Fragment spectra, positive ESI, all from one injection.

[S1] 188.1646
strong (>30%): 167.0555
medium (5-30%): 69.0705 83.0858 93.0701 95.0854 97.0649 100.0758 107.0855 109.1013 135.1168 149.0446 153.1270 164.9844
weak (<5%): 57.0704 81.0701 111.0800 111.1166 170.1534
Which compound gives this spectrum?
C10H22NO2+; most likely C10H18O2 as [M+NH4]+. No structure assigned. Some main peaks are unassigned, so the spectrum may be mixed. Observed at 144 s.

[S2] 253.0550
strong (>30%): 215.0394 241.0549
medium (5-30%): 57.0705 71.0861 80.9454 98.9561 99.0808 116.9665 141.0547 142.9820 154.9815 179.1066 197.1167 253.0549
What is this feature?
Small ions: 99.0808 C6H11O+, 57.0705 C4H9+. Tentative formulas, best first: C14H15Cl2+ 0.13. Observed at 140 s.

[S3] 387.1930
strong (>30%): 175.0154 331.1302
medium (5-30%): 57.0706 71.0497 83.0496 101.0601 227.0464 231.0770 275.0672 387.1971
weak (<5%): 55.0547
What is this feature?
Tentative composition C21H27N2O5+. (p = 0.75). Observed at 154 s.
Peaks:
  387.1971 C21H27N2O5+ precursor
  331.1302 C17H19N2O5+
  275.0672 C13H11N2O5+
  231.0770 C12H11N2O3+
  227.0464 C12H7N2O3+
  101.0601 C5H9O2+
  83.0496 C5H7O+
  71.0497 C4H7O+
  57.0706 C4H9+
  55.0547 C4H7+

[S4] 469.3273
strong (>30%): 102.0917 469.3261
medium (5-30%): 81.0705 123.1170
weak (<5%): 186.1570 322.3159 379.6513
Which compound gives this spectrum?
Tentative composition C25H45N2O6+. (p = 0.52). Observed at 147 s.
Peaks:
  469.3261 C25H45N2O6+ precursor
  123.1170 C9H15+
  102.0917 C5H12NO+
  81.0705 C6H9+

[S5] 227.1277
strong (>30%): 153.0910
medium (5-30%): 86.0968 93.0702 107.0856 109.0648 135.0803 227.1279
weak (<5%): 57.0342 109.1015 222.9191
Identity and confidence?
Small ions: 135.0803 C9H11O+, 109.0648 C7H9O+, 107.0856 C8H11+, 93.0702 C7H9+, 86.0968 C5H12N+. Observed at 130 s.

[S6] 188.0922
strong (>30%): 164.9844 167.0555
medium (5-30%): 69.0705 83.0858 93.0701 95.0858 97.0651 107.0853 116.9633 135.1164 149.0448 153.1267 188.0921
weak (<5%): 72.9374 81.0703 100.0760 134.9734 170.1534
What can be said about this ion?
Reads as siloxane background ion. (p = 0.95). Observed at 143 s.

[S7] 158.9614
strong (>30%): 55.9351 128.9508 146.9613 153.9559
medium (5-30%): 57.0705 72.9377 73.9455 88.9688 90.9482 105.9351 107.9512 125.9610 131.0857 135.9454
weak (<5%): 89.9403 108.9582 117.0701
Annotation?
Reads as inorganic or metal-containing ion. (p = 0.80). Observed at 144 s.

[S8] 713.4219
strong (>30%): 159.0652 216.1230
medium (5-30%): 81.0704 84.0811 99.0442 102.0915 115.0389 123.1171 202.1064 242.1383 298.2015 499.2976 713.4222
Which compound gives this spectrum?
Tentative composition C36H61N2O12+. (p = 0.67). Observed at 134 s.
Peaks:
  713.4222 C36H61N2O12+ precursor
  298.2015 C16H28NO4+
  216.1230 C10H18NO4+
  159.0652 C7H11O4+
  123.1171 C9H15+
  115.0389 C5H7O3+
  102.0915 C5H12NO+
  99.0442 C5H7O2+
  84.0811 C5H10N+
  81.0704 C6H9+

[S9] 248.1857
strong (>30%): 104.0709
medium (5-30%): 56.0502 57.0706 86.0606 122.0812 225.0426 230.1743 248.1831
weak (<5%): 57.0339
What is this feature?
[M+H]+ of C12H25NO4; a weak lead is N-[1,3-dihydroxy-2-(hydroxymethyl)propan-2-yl]octanamide, CCCCCCCC(=O)NC(CO)(CO)CO or something close to it. Class: Fatty Acyls. (p = 0.51). Observed at 144 s.
Ranked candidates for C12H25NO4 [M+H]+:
  39% N-[1,3-dihydroxy-2-(hydroxymethyl)propan-2-yl]octanamide, CCCCCCCC(=O)NC(CO)(CO)CO
  61% none of these
Peaks:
  122.0812 C4H12NO3+
  104.0709 C4H10NO2+
  86.0606 C4H8NO+
  57.0706 C4H9+
  57.0339 C3H5O+
  56.0502 C3H6N+

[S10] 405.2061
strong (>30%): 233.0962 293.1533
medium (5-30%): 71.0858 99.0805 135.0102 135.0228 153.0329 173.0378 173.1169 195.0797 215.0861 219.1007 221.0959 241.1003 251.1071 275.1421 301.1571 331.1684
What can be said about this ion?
Small ions: 99.0805 C6H11O+, 71.0858 C5H11+. Observed at 151 s.

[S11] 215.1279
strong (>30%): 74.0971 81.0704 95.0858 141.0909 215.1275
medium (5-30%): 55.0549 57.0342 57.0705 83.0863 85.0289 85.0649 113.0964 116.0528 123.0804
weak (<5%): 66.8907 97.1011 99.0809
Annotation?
Tentative composition C11H19O4+. (p = 0.87). Observed at 148 s.
Peaks:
  215.1275 C11H19O4+ precursor
  141.0909 C8H13O2+
  123.0804 C8H11O+
  113.0964 C7H13O+
  99.0809 C6H11O+
  97.1011 C7H13+
  95.0858 C7H11+
  85.0649 C5H9O+
  85.0289 C4H5O2+
  83.0863 C6H11+
  81.0704 C6H9+
  57.0705 C4H9+
  57.0342 C3H5O+
  55.0549 C4H7+

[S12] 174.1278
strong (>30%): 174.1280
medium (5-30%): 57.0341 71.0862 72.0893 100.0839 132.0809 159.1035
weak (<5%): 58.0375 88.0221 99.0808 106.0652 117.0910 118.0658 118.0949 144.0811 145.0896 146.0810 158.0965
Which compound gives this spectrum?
C12H16N+; most likely C12H15N as [M+H]+. No structure assigned. Observed at 149 s.

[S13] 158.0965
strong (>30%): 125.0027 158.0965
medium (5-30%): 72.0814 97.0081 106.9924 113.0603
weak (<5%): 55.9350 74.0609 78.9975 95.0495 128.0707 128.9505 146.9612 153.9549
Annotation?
Unassigned. Observed at 150 s.

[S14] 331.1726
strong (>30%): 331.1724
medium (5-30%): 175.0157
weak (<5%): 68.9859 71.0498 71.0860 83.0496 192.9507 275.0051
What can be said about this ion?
Small ions: 83.0496 C5H7O+, 71.0860 C5H11+. Observed at 153 s.

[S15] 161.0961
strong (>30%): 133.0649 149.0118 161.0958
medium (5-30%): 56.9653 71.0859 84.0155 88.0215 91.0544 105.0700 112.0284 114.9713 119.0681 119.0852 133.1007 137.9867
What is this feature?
C11H13O+; most likely C11H12O as [M+H]+. No structure assigned. (p = 0.83). Observed at 150 s.
Peaks:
  161.0958 C11H13O+ precursor
  133.1007 C10H13+
  133.0649 C9H9O+
  119.0852 C9H11+
  105.0700 C8H9+
  91.0544 C7H7+

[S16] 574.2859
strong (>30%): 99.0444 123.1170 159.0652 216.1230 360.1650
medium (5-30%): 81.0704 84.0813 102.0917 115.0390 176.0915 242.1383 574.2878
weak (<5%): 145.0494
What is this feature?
Tentative composition C27H44NO12+. (p = 0.78). Observed at 159 s.
Peaks:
  574.2878 C27H44NO12+ precursor
  242.1383 C12H20NO4+
  216.1230 C10H18NO4+
  176.0915 C7H14NO4+
  159.0652 C7H11O4+
  145.0494 C6H9O4+
  123.1170 C9H15+
  115.0390 C5H7O3+
  102.0917 C5H12NO+
  99.0444 C5H7O2+
  84.0813 C5H10N+
  81.0704 C6H9+

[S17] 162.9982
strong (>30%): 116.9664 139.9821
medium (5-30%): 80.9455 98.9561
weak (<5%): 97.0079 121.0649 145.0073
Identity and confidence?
Reads as inorganic or metal-containing ion. (p = 0.80). Observed at 168 s.

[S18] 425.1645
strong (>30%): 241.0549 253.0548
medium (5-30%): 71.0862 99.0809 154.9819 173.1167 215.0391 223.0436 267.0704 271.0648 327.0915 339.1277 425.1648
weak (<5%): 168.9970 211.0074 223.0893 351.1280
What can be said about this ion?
Small ions: 99.0809 C6H11O+, 71.0862 C5H11+. Observed at 151 s.

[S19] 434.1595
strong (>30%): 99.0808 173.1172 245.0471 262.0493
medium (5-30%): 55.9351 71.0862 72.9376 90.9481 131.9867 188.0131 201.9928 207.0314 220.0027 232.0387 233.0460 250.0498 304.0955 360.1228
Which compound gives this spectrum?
Small ions: 173.1172 C9H17O3+, 99.0808 C6H11O+, 71.0862 C5H11+. Observed at 151 s.

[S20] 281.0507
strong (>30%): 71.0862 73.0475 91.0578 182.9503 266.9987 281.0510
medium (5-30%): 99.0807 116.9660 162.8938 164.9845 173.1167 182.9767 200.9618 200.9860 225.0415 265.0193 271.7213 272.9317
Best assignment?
Reads as siloxane background ion. A better scan would help confirm this. (p = 0.93). Observed at 152 s.

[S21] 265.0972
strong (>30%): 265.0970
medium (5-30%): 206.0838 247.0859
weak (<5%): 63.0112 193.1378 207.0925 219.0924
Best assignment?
Likely Perlolyrine, OCc1ccc(-c2nccc3c2[nH]c2ccccc23)o1 (C16H12N2O2, [M+H]+). (p = 0.71). Observed at 135 s.
Ranked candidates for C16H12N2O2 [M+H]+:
  71% Perlolyrine, OCc1ccc(-c2nccc3c2[nH]c2ccccc23)o1
  29% none of these
Peaks:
  265.0970 C16H13N2O2+ precursor
  219.0924 C15H11N2+
  207.0925 C14H11N2+
  206.0838 C14H10N2+•
  63.0112 C4HN+•

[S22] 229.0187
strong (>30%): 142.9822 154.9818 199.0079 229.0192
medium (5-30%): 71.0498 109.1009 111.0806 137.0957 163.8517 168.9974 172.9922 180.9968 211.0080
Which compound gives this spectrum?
Neutral losses: H2O to 211.0080, CH2O to 199.0079, C2H4O2 to 168.9974. Observed at 132 s.

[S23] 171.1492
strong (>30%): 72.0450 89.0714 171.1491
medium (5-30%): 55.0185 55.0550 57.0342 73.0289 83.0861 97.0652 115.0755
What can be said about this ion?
C9H19N2O+; most likely C9H18N2O as [M+H]+. No structure assigned. (p = 0.88). Observed at 135 s.
Ranked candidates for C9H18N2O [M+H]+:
  27% 3-Cyclohexyl-1,1-dimethylurea, CN(C)C(=O)NC1CCCCC1
  73% none of these
Peaks:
  171.1491 C9H19N2O+ precursor
  97.0652 C6H9O+
  89.0714 C3H9N2O+
  83.0861 C6H11+
  72.0450 C3H6NO+
  57.0342 C3H5O+
  55.0550 C4H7+
  55.0185 C3H3O+

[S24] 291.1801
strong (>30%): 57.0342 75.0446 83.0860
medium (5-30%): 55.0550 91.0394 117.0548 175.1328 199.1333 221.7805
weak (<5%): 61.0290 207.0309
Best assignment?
C14H27O6+; most likely C14H26O6 as [M+H]+. No structure assigned. (p = 0.80). Observed at 154 s.
Peaks:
  199.1333 C11H19O3+
  175.1328 C9H19O3+
  117.0548 C5H9O3+
  91.0394 C3H7O3+
  83.0860 C6H11+
  75.0446 C3H7O2+
  61.0290 C2H5O2+
  57.0342 C3H5O+
  55.0550 C4H7+

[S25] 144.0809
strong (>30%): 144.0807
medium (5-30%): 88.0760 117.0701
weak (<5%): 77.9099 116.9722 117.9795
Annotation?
Tentative composition C10H10N+. Observed at 145 s.

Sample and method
Source: Escherichia coli
Mass spectrometer: Q Exactive HF
Study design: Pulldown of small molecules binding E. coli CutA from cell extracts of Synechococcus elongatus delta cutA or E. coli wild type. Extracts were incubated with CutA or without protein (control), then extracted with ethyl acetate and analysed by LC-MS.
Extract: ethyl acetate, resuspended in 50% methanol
Material: cell extract
Strain: BW25113
Genotype: wild type
Treatment: incubated with E. coli CutA
Dataset: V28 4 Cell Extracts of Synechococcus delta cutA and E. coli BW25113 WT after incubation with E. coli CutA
